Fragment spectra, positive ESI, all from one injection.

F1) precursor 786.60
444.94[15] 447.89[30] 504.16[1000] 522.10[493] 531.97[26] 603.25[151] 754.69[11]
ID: Best ion formula, uncertain: C44H85NO8P+. RT = 1528 s

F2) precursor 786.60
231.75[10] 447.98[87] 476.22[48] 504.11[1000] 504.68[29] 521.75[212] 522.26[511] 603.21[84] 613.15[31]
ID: Best ion formula, uncertain: C44H85NO8P+. RT = 1531 s

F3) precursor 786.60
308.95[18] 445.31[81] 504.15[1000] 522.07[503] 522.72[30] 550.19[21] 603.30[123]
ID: Best ion formula, uncertain: C44H85NO8P+. RT = 1536 s

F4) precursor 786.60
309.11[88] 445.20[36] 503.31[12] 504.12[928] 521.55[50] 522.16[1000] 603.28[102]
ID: Best ion formula, uncertain: C44H85NO8P+. RT = 1540 s

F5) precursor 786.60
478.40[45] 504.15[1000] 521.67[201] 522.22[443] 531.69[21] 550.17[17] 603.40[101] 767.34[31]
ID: Best ion formula, uncertain: C44H85NO8P+. RT = 1541 s

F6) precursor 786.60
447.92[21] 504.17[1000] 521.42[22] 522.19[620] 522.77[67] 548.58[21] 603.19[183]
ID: Best ion formula, uncertain: C44H85NO8P+. RT = 1548 s

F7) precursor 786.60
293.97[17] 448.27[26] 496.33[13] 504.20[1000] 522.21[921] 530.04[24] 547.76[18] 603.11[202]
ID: Best ion formula, uncertain: C44H85NO8P+. RT = 1550 s

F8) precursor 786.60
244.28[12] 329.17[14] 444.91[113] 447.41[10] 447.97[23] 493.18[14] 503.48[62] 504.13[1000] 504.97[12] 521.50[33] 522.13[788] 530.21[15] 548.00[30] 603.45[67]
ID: Best ion formula, uncertain: C44H85NO8P+. RT = 1551 s

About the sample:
Organism: Homo sapiens
Preparation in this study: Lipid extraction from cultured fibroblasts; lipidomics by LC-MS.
Material: fibroblast cells
Genotype: PEX11 knockdown
Treatment: mock infection
Title: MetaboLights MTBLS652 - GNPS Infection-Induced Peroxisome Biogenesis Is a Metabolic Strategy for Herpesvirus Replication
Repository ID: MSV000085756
